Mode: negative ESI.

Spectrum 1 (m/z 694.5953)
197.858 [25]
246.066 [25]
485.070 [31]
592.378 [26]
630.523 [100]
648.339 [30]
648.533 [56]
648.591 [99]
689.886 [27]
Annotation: Tentative composition C42H80NO6-. This scan alone may not settle the call. (p = 0.84). RT 507 s. Collision energy 35.
Peaks: 648.591 C41H78NO4- (loss of CH2O2)

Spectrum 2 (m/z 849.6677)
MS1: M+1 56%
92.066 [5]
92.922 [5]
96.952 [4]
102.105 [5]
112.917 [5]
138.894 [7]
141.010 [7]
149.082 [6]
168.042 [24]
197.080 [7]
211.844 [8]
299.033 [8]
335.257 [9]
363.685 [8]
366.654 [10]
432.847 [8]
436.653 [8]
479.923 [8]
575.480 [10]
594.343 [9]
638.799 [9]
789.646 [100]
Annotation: Tentatively the lipid SM 40:0;O3 (C45H93N2O7P, [M+HCOO]-). This scan alone may not settle the call. (p = 0.66). RT 517 s. Collision energy 35.
Peaks: 789.646 C44H90N2O7P- (loss of C2H4O2) | 575.480 C33H68O5P- | 335.257 C21H35O3- | 197.080 C10H13O4- | 168.042 C4H11NO4P- | 149.082 C6H13O4-

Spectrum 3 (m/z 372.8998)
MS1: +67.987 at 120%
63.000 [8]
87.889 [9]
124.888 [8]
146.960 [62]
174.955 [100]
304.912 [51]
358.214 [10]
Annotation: Reads as inorganic or metal-containing ion. (p = 0.80). RT 509 s. Collision energy 35.

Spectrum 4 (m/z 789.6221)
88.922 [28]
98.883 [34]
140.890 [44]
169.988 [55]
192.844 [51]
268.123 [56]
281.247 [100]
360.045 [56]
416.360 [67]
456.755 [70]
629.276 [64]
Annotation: Composition C48H85O8-; not identified further. This scan alone may not settle the call. Much of the strong signal is not assigned to this ion. The spectrum may be mixed. RT 508 s. Collision energy 35.

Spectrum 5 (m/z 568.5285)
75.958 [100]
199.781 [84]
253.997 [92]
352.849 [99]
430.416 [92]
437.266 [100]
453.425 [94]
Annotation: Tentative composition C35H70NO4-. Another ion of the same compound would help confirm this. Much of the strong signal is not assigned to this ion. RT 506 s. Collision energy 35.

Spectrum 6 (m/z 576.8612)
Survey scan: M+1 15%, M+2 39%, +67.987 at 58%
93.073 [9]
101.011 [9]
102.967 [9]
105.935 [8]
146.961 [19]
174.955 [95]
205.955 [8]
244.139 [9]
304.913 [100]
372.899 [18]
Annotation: Reads as inorganic or metal-containing ion. (p = 0.80). RT 506 s. Collision energy 35.

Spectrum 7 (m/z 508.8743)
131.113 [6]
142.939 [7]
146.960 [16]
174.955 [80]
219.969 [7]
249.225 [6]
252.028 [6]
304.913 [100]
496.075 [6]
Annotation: Reads as inorganic or metal-containing ion. (p = 0.80) The spectrum may be mixed. RT 510 s. Collision energy 35.

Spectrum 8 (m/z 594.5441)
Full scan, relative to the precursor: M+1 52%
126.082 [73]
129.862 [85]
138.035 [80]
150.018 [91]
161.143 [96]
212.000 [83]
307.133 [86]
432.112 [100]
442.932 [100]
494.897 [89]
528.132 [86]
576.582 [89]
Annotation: Tentative composition C37H72NO4-. Another ion of the same compound would help confirm this. Much of the strong signal is not assigned to this ion. RT 509 s. Collision energy 35.

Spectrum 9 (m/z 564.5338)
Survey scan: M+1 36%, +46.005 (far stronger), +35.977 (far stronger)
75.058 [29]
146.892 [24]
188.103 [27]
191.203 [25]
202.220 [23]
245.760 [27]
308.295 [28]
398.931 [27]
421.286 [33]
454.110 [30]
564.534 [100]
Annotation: Tentative composition C36H70NO3-. This scan alone may not settle the call. Much of the strong signal is not assigned to this ion. RT 512 s. Collision energy 35.

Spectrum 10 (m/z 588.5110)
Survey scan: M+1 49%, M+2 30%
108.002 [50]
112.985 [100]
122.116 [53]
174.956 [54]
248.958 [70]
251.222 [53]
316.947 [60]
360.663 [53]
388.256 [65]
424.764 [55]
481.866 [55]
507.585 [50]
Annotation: Reads as inorganic or metal-containing ion. (p = 0.65). RT 508 s. Collision energy 35.

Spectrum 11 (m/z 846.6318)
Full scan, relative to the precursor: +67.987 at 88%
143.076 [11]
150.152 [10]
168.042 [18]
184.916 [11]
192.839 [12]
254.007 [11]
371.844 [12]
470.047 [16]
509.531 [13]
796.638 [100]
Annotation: Tentative composition C46H88NO12-. Another ion of the same compound would help confirm this. RT 503 s. Collision energy 35.

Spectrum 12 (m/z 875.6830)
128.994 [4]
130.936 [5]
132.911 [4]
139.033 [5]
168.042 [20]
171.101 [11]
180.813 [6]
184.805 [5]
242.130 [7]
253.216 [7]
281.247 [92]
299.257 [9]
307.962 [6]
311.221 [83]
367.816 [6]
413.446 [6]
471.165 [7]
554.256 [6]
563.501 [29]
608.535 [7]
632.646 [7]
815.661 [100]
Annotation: Probably SM 42:1;O3, C47H95N2O7P, as [M+HCOO]-. (p = 0.77) The spectrum may be mixed. RT 513 s. Collision energy 35.
Peaks: 815.661 C46H92N2O7P- (loss of C2H4O2) | 608.535 C34H75NO5P- | 413.446 C26H57N2O- | 311.221 C18H31O4- | 299.257 C18H35O3- | 281.247 C18H33O2- | 253.216 C16H29O2- | 171.101 C9H15O3- | 168.042 C4H11NO4P- | 128.994 C3HN2O4-

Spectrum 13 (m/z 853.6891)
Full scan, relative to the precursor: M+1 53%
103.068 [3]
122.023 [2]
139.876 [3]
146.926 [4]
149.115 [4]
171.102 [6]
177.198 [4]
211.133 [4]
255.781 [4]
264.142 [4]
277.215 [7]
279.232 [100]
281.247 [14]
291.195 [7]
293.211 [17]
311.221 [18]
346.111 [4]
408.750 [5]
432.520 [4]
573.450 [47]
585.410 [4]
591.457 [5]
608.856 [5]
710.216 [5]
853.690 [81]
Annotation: Tentative composition C54H93O7-. (p = 0.77). RT 503 s. Collision energy 35.
Peaks: 853.690 C54H93O7- (precursor) | 591.457 C36H63O6- | 585.410 C36H57O6- | 573.450 C36H61O5- | 311.221 C18H31O4- | 293.211 C18H29O3- | 291.195 C18H27O3- | 281.247 C18H33O2- | 279.232 C18H31O2- | 277.215 C18H29O2- | 211.133 C12H19O3- | 171.102 C9H15O3-

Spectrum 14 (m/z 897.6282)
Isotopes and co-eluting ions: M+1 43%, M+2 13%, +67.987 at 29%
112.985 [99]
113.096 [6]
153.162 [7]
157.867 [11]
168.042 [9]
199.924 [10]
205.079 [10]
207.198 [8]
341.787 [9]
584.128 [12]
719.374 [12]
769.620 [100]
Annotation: Tentative composition C47H91N2NaO10P-. Another ion of the same compound would help confirm this. (p = 0.87). RT 505 s. Collision energy 35.
Peaks: 113.096 C7H13O- | 112.985 C2H2NaO4-

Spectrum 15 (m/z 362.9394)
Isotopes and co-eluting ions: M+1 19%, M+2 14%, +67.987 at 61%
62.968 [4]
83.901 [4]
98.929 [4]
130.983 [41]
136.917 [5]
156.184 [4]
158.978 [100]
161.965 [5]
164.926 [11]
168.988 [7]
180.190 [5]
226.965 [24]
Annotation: Reads as inorganic or metal-containing ion. (p = 0.80). RT 510 s. Collision energy 35.

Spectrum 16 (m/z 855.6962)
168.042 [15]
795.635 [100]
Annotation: Tentative composition C54H93O7-. What was isolated is the M+2 isotope of that ion. The spectrum may be mixed. RT 503 s. Collision energy 35.

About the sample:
Sample origin: Homo sapiens
Instrument: Obitrap ID-X Tribrid
Decomposition stage: Skeletonised
Method: HILIC, negative ESI, metabolomics
Time: 872 days post-mortem
Material: tibial bone
Clinical group: deceased body donor
Project: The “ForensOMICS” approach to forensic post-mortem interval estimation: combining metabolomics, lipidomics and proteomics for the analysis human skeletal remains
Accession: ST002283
